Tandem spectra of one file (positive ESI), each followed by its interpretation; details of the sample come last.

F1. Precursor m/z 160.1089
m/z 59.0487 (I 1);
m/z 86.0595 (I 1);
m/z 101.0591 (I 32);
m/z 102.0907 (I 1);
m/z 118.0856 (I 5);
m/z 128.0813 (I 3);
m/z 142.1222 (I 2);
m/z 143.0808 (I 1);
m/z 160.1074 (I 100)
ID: Mass differences fit CH4O to 128.0813. Low-mass fragments fit 128.0813 C5H10N3O+, 118.0856 C5H12NO2+, 101.0591 C5H9O2+. Observed at 1.0 min.

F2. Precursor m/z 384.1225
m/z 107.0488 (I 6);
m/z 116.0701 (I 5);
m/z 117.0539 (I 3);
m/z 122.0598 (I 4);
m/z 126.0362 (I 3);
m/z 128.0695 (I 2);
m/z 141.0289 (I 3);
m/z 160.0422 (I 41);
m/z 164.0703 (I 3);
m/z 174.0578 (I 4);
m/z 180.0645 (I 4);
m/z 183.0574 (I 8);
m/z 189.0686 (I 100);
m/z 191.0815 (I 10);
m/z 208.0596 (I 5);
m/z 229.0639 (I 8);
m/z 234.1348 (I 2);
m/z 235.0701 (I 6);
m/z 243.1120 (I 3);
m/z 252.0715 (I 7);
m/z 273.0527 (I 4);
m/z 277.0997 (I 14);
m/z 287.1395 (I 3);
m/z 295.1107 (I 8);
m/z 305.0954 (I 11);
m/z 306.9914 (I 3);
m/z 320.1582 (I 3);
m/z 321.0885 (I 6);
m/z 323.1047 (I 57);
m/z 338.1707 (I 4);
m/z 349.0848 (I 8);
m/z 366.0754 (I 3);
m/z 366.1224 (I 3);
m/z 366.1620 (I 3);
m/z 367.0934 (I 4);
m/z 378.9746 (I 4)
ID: [M+H]+ of C16H21N3O6S; a weak lead is amoxicilloic acid, CC1(C)SC(C(NC(=O)C(N)c2ccc(O)cc2)C(=O)O)NC1C(=O)O or something close to it. Class: Carboxylic acids and derivatives. Observed at 1.2 min.
Ranked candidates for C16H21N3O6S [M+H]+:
- amoxicilloic acid, CC1(C)SC(C(NC(=O)C(N)c2ccc(O)cc2)C(=O)O)NC1C(=O)O: 52%
- CC(C)(S)C(N=CC(NC(=O)C(N)c1ccc(O)cc1)C(=O)O)C(=O)O: 5%
- not listed: 43%
Peak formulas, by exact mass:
- m/z 107.0488 C7H7O+
- m/z 116.0701 C5H10NO2+
- m/z 160.0422 C6H10NO2S+
- m/z 174.0578 C7H12NO2S+
- m/z 180.0645 C9H10NO3+
- m/z 183.0574 C8H11N2OS+
- m/z 208.0596 C10H10NO4+
- m/z 235.0701 C11H11N2O4+
- m/z 277.0997 C14H17N2O2S+
- m/z 321.0885 C15H17N2O4S+ loss of CH5NO2
- m/z 323.1047 C15H19N2O4S+ loss of CH3NO2

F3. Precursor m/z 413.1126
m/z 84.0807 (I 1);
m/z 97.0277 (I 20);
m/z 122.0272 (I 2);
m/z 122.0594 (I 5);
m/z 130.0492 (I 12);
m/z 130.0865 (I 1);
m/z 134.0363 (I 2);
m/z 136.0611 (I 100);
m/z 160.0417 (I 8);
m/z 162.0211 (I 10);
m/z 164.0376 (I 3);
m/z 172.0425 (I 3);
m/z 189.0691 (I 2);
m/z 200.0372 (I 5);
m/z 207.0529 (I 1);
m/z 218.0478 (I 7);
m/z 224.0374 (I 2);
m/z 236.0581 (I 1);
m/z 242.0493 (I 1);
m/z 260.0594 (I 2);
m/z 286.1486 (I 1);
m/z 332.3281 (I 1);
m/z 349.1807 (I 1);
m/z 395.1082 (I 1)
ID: Low-mass fragments fit 136.0611 C5H6N5+, 130.0492 C5H8NO3+, 97.0277 C5H5O2+. Commonly read as 136.0611 (protonated adenine), though other structures fit. Observed at 1.3 min.

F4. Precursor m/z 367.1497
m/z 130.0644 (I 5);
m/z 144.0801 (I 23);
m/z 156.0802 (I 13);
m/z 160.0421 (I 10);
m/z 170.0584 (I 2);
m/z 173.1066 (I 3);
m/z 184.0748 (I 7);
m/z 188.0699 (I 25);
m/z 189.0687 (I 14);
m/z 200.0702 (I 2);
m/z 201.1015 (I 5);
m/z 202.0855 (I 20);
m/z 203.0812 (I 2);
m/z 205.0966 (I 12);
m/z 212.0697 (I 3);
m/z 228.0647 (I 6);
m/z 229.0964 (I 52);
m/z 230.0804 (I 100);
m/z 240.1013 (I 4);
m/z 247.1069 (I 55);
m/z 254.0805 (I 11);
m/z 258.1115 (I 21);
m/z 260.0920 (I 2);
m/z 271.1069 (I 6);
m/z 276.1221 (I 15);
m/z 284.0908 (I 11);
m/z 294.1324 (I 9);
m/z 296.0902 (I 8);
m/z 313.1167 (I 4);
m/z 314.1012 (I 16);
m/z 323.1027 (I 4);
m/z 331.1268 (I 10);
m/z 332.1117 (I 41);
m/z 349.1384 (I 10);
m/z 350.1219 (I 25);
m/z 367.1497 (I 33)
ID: [M+H]+ of C17H22N2O7; probably 1-beta-D-Glucopyranosyl-L-tryptophan, NC(Cc1cn(C2OC(CO)C(O)C(O)C2O)c2ccccc12)C(=O)O or a near isomer. Observed at 1.4 min.
Ranked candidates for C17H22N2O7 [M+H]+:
- Tryptophan 2-C-mannoside, NC(Cc1c(C2OC(CO)C(O)C(O)C2O)[nH]c2ccccc12)C(=O)O: 30%
- O=C(O)C1Cc2c([nH]c3ccccc23)C(C(O)C(O)C(O)C(O)CO)N1: 12%
- 1-beta-D-Glucopyranosyl-L-tryptophan, NC(Cc1cn(C2OC(CO)C(O)C(O)C2O)c2ccccc12)C(=O)O: 10%
- not listed: 48%
Peak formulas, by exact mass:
- m/z 130.0644 C9H8N+
- m/z 144.0801 C10H10N+
- m/z 156.0802 C11H10N+
- m/z 184.0748 C12H10NO+
- m/z 188.0699 C11H10NO2+
- m/z 189.0687 C15H9+
- m/z 201.1015 C12H13N2O+
- m/z 202.0855 C12H12NO2+
- m/z 205.0966 C11H13N2O2+
- m/z 229.0964 C13H13N2O2+
- m/z 230.0804 C13H12NO3+
- m/z 247.1069 C13H15N2O3+
- m/z 254.0805 C15H12NO3+
- m/z 258.1115 C15H16NO3+
- m/z 271.1069 C15H15N2O3+ loss of C2H8O4
- m/z 276.1221 C15H18NO4+ loss of C2H5NO3
- m/z 284.0908 C16H14NO4+ loss of CH9NO3
- m/z 294.1324 C15H20NO5+ loss of C2H3NO2
- m/z 296.0902 C17H14NO4+ loss of H9NO3
- m/z 314.1012 C17H16NO5+ loss of 2 H2O + NH3
- m/z 331.1268 C17H19N2O5+ loss of 2 H2O
- m/z 332.1117 C17H18NO6+ loss of H2O + NH3
- m/z 349.1384 C17H21N2O6+ loss of H2O
- m/z 350.1219 C17H20NO7+ loss of NH3
- m/z 367.1497 C17H23N2O7+ (precursor)

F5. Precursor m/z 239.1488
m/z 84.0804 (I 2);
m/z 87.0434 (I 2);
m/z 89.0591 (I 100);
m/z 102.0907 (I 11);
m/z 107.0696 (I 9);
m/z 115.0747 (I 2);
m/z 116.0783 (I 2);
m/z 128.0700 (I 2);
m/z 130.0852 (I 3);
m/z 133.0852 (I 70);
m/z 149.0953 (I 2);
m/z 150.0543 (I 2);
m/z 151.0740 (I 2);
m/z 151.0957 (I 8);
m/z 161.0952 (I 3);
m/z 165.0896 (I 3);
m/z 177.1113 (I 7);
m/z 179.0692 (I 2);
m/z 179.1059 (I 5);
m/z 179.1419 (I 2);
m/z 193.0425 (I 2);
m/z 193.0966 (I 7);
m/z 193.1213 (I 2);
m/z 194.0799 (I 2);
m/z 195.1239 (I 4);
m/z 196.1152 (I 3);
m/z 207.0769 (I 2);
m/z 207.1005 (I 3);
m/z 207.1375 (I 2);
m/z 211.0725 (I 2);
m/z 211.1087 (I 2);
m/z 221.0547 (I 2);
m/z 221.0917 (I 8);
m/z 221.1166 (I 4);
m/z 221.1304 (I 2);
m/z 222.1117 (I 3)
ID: Low-mass fragments fit 151.0957 C6H15O4+, 133.0852 C6H13O3+, 107.0696 C4H11O3+, 102.0907 C5H12NO+, 89.0591 C4H9O2+. Commonly read as 133.0852 (polyethylene glycol unit), 89.0591 (polyethylene glycol unit), though other structures fit. Observed at 1.4 min.

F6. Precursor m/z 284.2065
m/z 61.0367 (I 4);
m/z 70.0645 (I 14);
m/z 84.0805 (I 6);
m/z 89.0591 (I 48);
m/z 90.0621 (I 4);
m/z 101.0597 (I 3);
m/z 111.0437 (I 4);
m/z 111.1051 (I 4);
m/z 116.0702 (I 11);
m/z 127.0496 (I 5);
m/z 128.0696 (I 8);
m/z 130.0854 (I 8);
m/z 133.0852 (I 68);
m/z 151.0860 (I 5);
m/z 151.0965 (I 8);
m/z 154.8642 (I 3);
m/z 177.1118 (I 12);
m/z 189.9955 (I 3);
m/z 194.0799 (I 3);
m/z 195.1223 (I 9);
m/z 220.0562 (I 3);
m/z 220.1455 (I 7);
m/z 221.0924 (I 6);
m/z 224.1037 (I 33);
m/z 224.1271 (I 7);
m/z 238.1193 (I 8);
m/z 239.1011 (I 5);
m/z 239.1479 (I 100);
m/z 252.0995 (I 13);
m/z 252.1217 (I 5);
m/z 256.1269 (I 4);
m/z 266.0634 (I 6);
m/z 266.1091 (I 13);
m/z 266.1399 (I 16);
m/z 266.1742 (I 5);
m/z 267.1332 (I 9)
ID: Likely formula C12H26O6 ([M+NH4]+, ion C12H30NO6+). Class: Organooxygen compounds. A better scan would help confirm this. Observed at 1.4 min.
Ranked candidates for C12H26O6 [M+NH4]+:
- 3,6,9,12,15-Pentaoxaheptadecan-1-ol, CCOCCOCCOCCOCCOCCO: 49%
- not listed: 51%
Peak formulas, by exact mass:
- m/z 89.0591 C4H9O2+
- m/z 133.0852 C6H13O3+
- m/z 151.0965 C6H15O4+
- m/z 195.1223 C8H19O5+ loss of C4H11NO
- m/z 239.1479 C10H23O6+ loss of C2H7N

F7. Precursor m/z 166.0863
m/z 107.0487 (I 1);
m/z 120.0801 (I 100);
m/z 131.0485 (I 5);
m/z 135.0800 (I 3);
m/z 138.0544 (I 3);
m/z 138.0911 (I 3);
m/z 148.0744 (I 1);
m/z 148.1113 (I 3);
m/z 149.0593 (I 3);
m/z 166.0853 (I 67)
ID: Likely Phenylalanine, NC(Cc1ccccc1)C(=O)O (C9H11NO2, [M+H]+). Observed at 1.4 min.
Ranked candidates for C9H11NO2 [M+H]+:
- Phenylalanine, NC(Cc1ccccc1)C(=O)O: 75%
- not listed: 25%
Peak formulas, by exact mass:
- m/z 120.0801 C8H10N+ phenylalanine immonium
- m/z 131.0485 C9H7O+ loss of H2O + NH3
- m/z 166.0853 C9H12NO2+ (precursor)

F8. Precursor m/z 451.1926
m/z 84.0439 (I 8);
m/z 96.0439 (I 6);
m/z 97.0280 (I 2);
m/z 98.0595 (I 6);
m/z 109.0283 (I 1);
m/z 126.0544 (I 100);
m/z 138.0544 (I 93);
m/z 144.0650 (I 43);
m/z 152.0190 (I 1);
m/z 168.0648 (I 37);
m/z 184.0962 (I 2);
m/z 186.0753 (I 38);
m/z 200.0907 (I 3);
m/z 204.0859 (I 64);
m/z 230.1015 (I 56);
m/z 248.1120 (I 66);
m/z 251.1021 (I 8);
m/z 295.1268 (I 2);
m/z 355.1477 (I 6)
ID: Ion formula probably C18H31N2O11+. Observed at 1.5 min.
Peak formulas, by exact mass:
- m/z 84.0439 C4H6NO+
- m/z 96.0439 C5H6NO+
- m/z 98.0595 C5H8NO+
- m/z 126.0544 C6H8NO2+
- m/z 138.0544 C7H8NO2+
- m/z 144.0650 C6H10NO3+
- m/z 168.0648 C8H10NO3+
- m/z 186.0753 C8H12NO4+
- m/z 204.0859 C8H14NO5+
- m/z 230.1015 C10H16NO5+
- m/z 248.1120 C10H18NO6+
- m/z 355.1477 C16H23N2O7+ loss of C2H8O4

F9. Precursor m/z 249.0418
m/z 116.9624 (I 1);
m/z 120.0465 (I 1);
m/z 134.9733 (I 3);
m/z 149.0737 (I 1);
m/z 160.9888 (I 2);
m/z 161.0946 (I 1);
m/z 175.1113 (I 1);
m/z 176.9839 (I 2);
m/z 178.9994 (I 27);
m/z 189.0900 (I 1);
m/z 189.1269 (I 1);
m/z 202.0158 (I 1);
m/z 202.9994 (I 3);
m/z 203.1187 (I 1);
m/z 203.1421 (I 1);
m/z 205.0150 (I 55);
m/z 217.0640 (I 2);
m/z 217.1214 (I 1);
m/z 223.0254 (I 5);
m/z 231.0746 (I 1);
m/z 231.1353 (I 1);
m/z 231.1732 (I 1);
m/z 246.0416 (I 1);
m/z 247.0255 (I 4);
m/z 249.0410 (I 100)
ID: Reads as iron adduct ion (FeC8H17O5+). Observed at 1.6 min.

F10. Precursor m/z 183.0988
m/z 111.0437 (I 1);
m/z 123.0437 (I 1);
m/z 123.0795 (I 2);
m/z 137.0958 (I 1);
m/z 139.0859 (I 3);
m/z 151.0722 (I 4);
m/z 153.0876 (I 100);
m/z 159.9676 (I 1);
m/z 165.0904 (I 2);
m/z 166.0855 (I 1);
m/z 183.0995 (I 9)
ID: Mass differences fit CH2O to 153.0876. Observed at 1.6 min.

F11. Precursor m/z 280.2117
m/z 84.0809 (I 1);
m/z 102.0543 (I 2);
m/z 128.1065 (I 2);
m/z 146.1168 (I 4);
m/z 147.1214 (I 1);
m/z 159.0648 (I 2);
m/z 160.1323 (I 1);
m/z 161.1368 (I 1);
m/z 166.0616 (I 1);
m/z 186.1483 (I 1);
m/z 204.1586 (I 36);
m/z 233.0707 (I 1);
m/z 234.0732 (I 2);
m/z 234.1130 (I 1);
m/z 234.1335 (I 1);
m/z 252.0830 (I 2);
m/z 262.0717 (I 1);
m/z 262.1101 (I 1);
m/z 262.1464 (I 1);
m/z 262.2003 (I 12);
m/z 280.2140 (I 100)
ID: Mass differences fit H2O to 262.2003. Candidate ion formulas, none certain: C13H30NO5+ (score 0.95, explains 57%). The first would be C13H29NO5 as [M+H]+. Assuming C13H30NO5+: peaks explained: 262.2003 C13H28NO4+, 204.1586 C10H22NO3+, 146.1168 C7H16NO2+, 128.1065 C7H14NO+, 102.0543 C4H8NO2+. Observed at 1.6 min.

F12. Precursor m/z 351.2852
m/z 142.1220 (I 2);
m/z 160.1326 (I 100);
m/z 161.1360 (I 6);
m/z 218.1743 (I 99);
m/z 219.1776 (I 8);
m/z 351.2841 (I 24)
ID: [M+H]+ of C17H38N2O5; best candidate, uncertain: CC(O)COC(C)CN(CCN(CC(C)O)CC(C)O)CC(C)O. Observed at 1.7 min.
Ranked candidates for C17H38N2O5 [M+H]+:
- CC(O)COC(C)CN(CCN(CC(C)O)CC(C)O)CC(C)O: 62%
- not listed: 38%
Peak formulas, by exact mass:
- m/z 160.1326 C8H18NO2+
- m/z 218.1743 C11H24NO3+
- m/z 351.2841 C17H39N2O5+ (precursor)

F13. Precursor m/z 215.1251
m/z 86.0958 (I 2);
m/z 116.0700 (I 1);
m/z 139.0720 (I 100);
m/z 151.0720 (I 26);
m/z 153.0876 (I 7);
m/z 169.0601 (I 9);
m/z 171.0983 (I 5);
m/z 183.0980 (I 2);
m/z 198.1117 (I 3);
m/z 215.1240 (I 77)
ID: [M+H]+ of C7H14N6O2; a weak lead is 2-N,4-N-bis(methoxymethyl)-1,3,5-triazine-2,4,6-triamine, COCNc1nc(N)nc(NCOC)n1 or something close to it. Observed at 1.7 min.
Ranked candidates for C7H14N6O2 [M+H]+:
- 2-N,2-N-bis(methoxymethyl)-1,3,5-triazine-2,4,6-triamine, COCN(COC)c1nc(N)nc(N)n1: 30%
- 2-N,4-N-bis(methoxymethyl)-1,3,5-triazine-2,4,6-triamine, COCNc1nc(N)nc(NCOC)n1: 30%
- not listed: 40%

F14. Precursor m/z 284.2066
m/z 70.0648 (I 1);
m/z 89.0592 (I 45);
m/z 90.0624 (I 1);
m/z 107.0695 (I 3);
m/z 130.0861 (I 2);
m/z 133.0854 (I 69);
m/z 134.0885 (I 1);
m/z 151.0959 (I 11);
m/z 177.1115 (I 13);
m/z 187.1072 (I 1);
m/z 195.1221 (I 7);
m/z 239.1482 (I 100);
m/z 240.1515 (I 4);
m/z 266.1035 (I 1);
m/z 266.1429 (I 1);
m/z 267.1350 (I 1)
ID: [M+NH4]+ of C12H26O6; best candidate, uncertain: 3,6,9,12,15-Pentaoxaheptadecan-1-ol, CCOCCOCCOCCOCCOCCO. Class: Organooxygen compounds. Observed at 1.7 min.
Ranked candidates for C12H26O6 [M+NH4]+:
- 3,6,9,12,15-Pentaoxaheptadecan-1-ol, CCOCCOCCOCCOCCOCCO: 55%
- not listed: 45%
Peak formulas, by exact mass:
- m/z 89.0592 C4H9O2+
- m/z 133.0854 C6H13O3+
- m/z 151.0959 C6H15O4+
- m/z 195.1221 C8H19O5+ loss of C4H11NO
- m/z 239.1482 C10H23O6+ loss of C2H7N

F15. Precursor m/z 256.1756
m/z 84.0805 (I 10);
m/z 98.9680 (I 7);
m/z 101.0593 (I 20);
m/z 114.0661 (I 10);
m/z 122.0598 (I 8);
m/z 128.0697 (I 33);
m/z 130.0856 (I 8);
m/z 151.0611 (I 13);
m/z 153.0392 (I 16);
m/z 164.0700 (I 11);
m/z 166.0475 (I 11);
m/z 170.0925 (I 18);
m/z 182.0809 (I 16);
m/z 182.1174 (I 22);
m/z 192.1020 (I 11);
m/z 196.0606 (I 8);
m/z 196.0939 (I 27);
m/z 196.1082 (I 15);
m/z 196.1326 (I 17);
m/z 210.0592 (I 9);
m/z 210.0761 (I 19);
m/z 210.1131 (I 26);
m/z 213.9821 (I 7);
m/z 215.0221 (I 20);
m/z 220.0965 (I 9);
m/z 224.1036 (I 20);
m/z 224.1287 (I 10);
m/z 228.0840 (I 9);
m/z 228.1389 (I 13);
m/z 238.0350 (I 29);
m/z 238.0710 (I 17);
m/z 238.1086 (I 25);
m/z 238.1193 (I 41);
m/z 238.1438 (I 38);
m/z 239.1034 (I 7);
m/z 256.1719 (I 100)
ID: Ion formula probably C10H26NO6+. This ion alone may not settle the call. Observed at 1.8 min.

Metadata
Source given for the study: environmental samples
Mass spectrometer: LTQ Orbitrap Elite
Extract: PPL solid-phase extraction
Setting: river water (Tijuana River)
Method: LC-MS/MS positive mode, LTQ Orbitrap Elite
Latitude and longitude as deposited: 32.55 N, 117.08 W
Site: Tijuana River
Material: seawater or river water
Project: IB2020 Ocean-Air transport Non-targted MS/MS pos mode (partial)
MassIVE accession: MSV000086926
